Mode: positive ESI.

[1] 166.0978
vs (> 50 %): 124.0873 [C6H10N3+ (loss of C2H2O)]
s (15–50 %): 125.0825, 166.0978 [precursor]
m (4–15 %): 84.9600, 125.0713 [C6H9N2O+ (loss of C2H3N)], 125.0902, 150.1028
w (≤ 4 %): 83.0606, 84.0447, 122.0716
Result: C8H12N3O+; most likely C8H11N3O as [M+H]+. No structure assigned. Confidence 0.89. tR 7.3 min.
Structure candidates for C8H11N3O [M+H]+, most likely first: 0.09 N-(2,5-dimethylpyrimidin-4-yl)acetamide, CC(=O)Nc1nc(C)ncc1C (in silico); 0.04 CC(=O)Nc1cnc(C)nc1C (in silico); 0.04 CC(=O)Nc1nc(C)cnc1C (in silico); 0.83 not listed

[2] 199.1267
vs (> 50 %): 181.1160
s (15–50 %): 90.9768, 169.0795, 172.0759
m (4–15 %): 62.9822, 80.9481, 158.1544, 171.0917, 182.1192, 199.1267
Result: Losses from the precursor: H2O to 181.1160. tR 7.3 min.

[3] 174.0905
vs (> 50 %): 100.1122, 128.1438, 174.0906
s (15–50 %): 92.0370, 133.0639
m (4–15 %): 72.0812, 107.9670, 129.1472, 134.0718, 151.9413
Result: By mass alone: 134.0718 C7H8N3+, 100.1122 C6H14N+, 72.0812 C4H10N+. tR 7.3 min.

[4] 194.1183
vs (> 50 %): 135.1172 [C10H15+ (loss of CHNO2)], 194.1182 [precursor]
s (15–50 %): 58.0657 [C3H8N+ (loss of C8H8O2)], 89.0598, 135.0445 [C8H7O2+ (loss of C3H9N)]
m (4–15 %): 60.0448 [C2H6NO+ (loss of C9H10O)], 93.0700 [C7H9+ (loss of C4H7NO2)], 107.0857 [C8H11+ (loss of C3H5NO2)], 133.0865, 136.1207
Result: Ion formula probably C11H16NO2+. A better scan would help confirm this. Confidence 0.78. tR 7.3 min.
Structure candidates, most likely first: 0.24 (3-carboxyphenyl)methyl-trimethylazanium, C[N+](C)(C)Cc1cccc(C(=O)O)c1 as [M]+; 0.13 (4-carboxyphenyl)methyl-trimethylazanium, C[N+](C)(C)Cc1ccc(C(=O)O)cc1 as [M]+; 0.05 1,3-Benzodioxolylbutanamine, CCC(N)Cc1ccc2c(c1)OCO2 as [M+H]+; 0.58 not listed

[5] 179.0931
vs (> 50 %): 137.0826 [C6H9N4+ (loss of C2H2O)]
s (15–50 %): 95.0604 [C5H7N2+ (loss of C3H4N2O)], 139.0984, 139.9886
m (4–15 %): 97.0761 [C5H9N2+ (loss of C3H2N2O)], 110.0716 [C5H8N3+ (loss of C3H3NO)], 116.9722, 119.0496, 121.0650, 179.0930 [precursor]
Result: C8H11N4O+; most likely C8H10N4O as [M+H]+. No structure assigned. Confidence 0.80. tR 7.4 min.

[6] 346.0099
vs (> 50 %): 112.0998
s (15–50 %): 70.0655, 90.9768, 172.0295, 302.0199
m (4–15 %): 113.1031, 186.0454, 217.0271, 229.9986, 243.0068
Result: Probably not a sample metabolite as such: iron adduct ion, FeC10H14N2O8+. A better scan would help confirm this. Confidence 0.69. tR 7.4 min.

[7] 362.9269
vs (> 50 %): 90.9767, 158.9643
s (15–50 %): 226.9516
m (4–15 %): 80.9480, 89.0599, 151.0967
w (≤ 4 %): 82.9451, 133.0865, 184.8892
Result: Probably not a sample metabolite as such: salt cluster ion, C5H5O10Na6+. Confidence 0.94. tR 7.4 min.

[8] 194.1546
vs (> 50 %): 135.0445, 135.1172 [C10H15+ (loss of C2H5NO)]
s (15–50 %): 58.0657 [C3H8N+ (loss of C9H12O)], 89.0599, 194.1546 [precursor]
m (4–15 %): 60.0449 [C2H6NO+ (loss of C10H14)], 93.0700 [C7H9+ (loss of C5H11NO)], 107.0858 [C8H11+ (loss of C4H9NO)], 133.0862, 136.1205
Result: C12H20NO+; most likely C12H19NO as [M+H]+. No structure assigned. A better scan would help confirm this. Confidence 0.79. tR 7.4 min.

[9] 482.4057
vs (> 50 %): 89.0598, 133.0863
s (15–50 %): 177.1124, 283.1754 [C12H27O7+ (loss of C13H29N)]
m (4–15 %): 71.0858 [C5H11+], 90.0632, 90.9768, 134.0897, 284.1784, 324.1234
Result: C25H56NO7+; most likely C25H52O7 as [M+NH4]+. No structure assigned. Confidence 0.86. tR 7.4 min.
Structure candidates for C25H52O7 [M+NH4]+, most likely first: 0.27 CCCCCCCCCCCCCOCCOCCOCCOCCOCCOCCO; 0.08 CCCCCCCCCCCC(C)OCCOCCOCCOCCOCCOCCO (in silico); 0.65 not listed

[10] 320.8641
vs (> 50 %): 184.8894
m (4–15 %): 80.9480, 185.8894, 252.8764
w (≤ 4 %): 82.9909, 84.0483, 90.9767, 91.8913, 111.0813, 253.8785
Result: Likely inorganic or metal-containing ion. Confidence 0.80. tR 7.4 min.

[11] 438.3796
vs (> 50 %): 89.0598, 133.0863, 239.1492 [C10H23O6+ (loss of C13H29N)]
m (4–15 %): 90.0632, 151.0968 [C6H15O4+], 177.1125, 240.1524
w (≤ 4 %): 57.0704, 90.9768, 134.0894
Result: C23H52NO6+; most likely C23H48O6 as [M+NH4]+. No structure assigned. Class: Organooxygen compounds. Confidence 0.90. tR 7.4 min.
Structure candidates for C23H48O6 [M+NH4]+, most likely first: 0.13 2-[2-[2-[2-(2-tridecoxyethoxy)ethoxy]ethoxy]ethoxy]ethanol, CCCCCCCCCCCCCOCCOCCOCCOCCOCCO; 0.08 CCCCCCCCCCCC(C)OCCOCCOCCOCCOCCO (in silico); 0.03 CCCCCCCC(CCCCC)OCCOCCOCCOCCOCCO; 0.76 not listed

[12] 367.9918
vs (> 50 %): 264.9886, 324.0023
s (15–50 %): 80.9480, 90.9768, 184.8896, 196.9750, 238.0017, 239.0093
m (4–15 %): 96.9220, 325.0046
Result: Likely metal adduct ion. A better scan would help confirm this. Confidence 0.77. tR 7.5 min.

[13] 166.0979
vs (> 50 %): 124.0873 [C6H10N3+ (loss of C2H2O)]
s (15–50 %): 125.0826, 166.0978 [precursor]
m (4–15 %): 83.0606 [C4H7N2+ (loss of C4H5NO)], 109.0762 [C6H9N2+ (loss of C2H3NO)], 122.0716 [C6H8N3+ (loss of C2H4O)], 125.0714 [C6H9N2O+ (loss of C2H3N)], 125.0906, 148.0873 [C8H10N3+ (loss of H2O)], 150.1029
Result: C8H12N3O+; most likely C8H11N3O as [M+H]+. No structure assigned. Confidence 0.90. tR 7.5 min.
Structure candidates for C8H11N3O [M+H]+, most likely first: 0.09 N-(2,5-dimethylpyrimidin-4-yl)acetamide, CC(=O)Nc1nc(C)ncc1C (in silico); 0.04 CC(=O)Nc1cnc(C)nc1C (in silico); 0.04 CC(=O)Nc1nc(C)cnc1C (in silico); 0.83 not listed

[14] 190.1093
vs (> 50 %): 58.0657 [C3H8N+ (loss of C6H4N4)], 110.0714 [C5H8N3+ (loss of C4H4N2)], 133.0654, 135.0446, 135.1172, 151.0983 [C7H11N4+ (loss of C2HN)]
s (15–50 %): 109.0764 [C6H9N2+ (loss of C3H3N3)], 119.0496, 149.0825 [C7H9N4+ (loss of C2H3N)], 175.0983
Result: Composition C9H12N5+; not identified further. A better scan would help confirm this. Confidence 0.97. tR 7.5 min.

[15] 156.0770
vs (> 50 %): 110.0715 [C5H8N3+ (loss of CH2O2)]
s (15–50 %): 69.0451 [C3H5N2+ (loss of C3H5NO2)], 114.1029
m (4–15 %): 72.0811 [C4H10N+ (loss of C2N2O2)], 97.0762 [C5H9N2+ (loss of CHNO2)], 111.0750, 111.0922, 112.0874 [C5H10N3+ (loss of CO2)], 113.1076, 114.0919
Result: Tentatively histidine, NC(Cc1c[nH]cn1)C(=O)O (C6H9N3O2, [M+H]+). Confidence 0.62. tR 7.5 min.
Structure candidates for C6H9N3O2 [M+H]+, most likely first: 0.62 histidine, NC(Cc1c[nH]cn1)C(=O)O; 0.38 not listed

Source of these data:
Organism or sample type: Rattus norvegicus
MS platform: Q Exactive
Sex: female
Title: Nicotine Feeding Response Metabolomics
